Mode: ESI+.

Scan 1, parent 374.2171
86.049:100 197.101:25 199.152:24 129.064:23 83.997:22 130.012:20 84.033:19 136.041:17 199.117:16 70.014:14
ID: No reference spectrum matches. No formula scored well. Retention 1.7 min.

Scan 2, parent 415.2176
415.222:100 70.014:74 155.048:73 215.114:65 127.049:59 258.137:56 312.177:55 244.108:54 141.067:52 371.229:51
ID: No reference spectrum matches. No formula scored well. Retention 1.8 min.

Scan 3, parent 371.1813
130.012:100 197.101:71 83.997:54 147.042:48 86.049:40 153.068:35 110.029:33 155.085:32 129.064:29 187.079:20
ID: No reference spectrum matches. No formula scored well. Retention 1.8 min.

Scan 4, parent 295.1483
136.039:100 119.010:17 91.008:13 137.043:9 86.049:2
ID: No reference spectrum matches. Ranked ion formulas (unconfirmed): C15H23N2O2S+, score 0.26. Retention 2.3 min.

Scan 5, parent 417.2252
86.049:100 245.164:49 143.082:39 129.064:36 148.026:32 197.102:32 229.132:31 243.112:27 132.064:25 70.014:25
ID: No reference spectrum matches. No formula scored well. Retention 2.5 min.

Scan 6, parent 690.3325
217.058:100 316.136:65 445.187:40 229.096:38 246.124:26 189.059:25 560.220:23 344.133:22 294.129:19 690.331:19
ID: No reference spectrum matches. No formula scored well. Retention 2.7 min.

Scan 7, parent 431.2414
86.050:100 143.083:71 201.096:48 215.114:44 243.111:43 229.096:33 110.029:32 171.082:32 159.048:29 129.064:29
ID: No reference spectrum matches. No formula scored well. Retention 2.7 min.

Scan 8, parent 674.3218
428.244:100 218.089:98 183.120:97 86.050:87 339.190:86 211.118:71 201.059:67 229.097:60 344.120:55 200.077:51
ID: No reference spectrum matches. No formula scored well. Retention 2.8 min.

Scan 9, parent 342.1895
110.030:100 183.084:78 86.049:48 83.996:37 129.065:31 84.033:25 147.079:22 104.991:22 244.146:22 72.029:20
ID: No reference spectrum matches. No formula scored well. Retention 3.0 min.

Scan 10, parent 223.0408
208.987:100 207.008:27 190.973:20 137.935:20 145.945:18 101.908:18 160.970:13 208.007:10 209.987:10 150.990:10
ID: Likely inorganic or metal-containing ion. Retention 4.1 min.

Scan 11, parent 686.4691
163.977:100 545.449:76 523.466:65 120.926:48 643.430:37[C33H65NaO8P+ (C2H5N lost)] 519.256:29 509.451:27 184.860:25 546.460:24 629.419:21[C32H63NaO8P+ (C3H7N lost)]
ID: Best ion formula, uncertain: C35H70NNaO8P+. Retention 6.5 min.

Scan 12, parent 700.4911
523.469:100 643.432:76[C33H65NaO8P+ (C3H7N lost)] 545.452:60 524.470:32 120.927:30 546.458:25 700.491:24[precursor] 644.436:23 177.994:17 355.059:17
ID: Ion C36H72NNaO8P+, likely [M+Na]+ of C36H72NO8P; structure open. Class: Glycerophospholipids. Retention 6.9 min.
Possible structures for C36H72NO8P [M+Na]+ (probability): CCCCCCCCCCCCCCC(=O)OCC(COP(=O)(O)OCCNC)OC(=O)CCCCCCCCCCCCCC (0.30); CCCCCCCCCCCCCCCC(=O)OC(COC(=O)CCCCCCCCCCCCC)COP(=O)(O)OCCNC (0.06); CCCCCCCCCCCCCCCC(=O)OCC(COP(=O)(O)OCCNC)OC(=O)CCCCCCCCCCCCC (0.06); CCCCCCCCCCCCCCC(=O)OCC(COP(=O)(O)OCCCN)OC(=O)CCCCCCCCCCCCCC (0.03); other (0.55)

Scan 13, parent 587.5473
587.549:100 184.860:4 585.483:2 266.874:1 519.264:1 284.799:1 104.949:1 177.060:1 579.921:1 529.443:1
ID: Likely inorganic or metal-containing ion. A better scan would help confirm this. Retention 7.2 min.

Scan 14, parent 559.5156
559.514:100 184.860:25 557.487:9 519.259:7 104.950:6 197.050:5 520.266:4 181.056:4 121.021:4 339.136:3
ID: Likely inorganic or metal-containing ion. A better scan would help confirm this. Retention 7.4 min.

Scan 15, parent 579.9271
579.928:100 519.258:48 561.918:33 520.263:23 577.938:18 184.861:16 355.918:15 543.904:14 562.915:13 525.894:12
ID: Likely inorganic or metal-containing ion. Retention 9.3 min.

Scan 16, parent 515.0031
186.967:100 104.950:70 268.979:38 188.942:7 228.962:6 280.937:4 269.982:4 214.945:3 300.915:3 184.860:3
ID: Likely inorganic or metal-containing ion. Retention 9.5 min.

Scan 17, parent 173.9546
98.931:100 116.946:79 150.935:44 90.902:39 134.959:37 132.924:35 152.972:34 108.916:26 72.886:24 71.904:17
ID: Likely inorganic or metal-containing ion. Retention 9.7 min.

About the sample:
Sample origin: Paenibacillus peoriae
Acquired on: impact HD
This injection: setting: growth temperature 28 C; strain: DSM 8320; medium: DSMZ medium 1; extract: water
Title: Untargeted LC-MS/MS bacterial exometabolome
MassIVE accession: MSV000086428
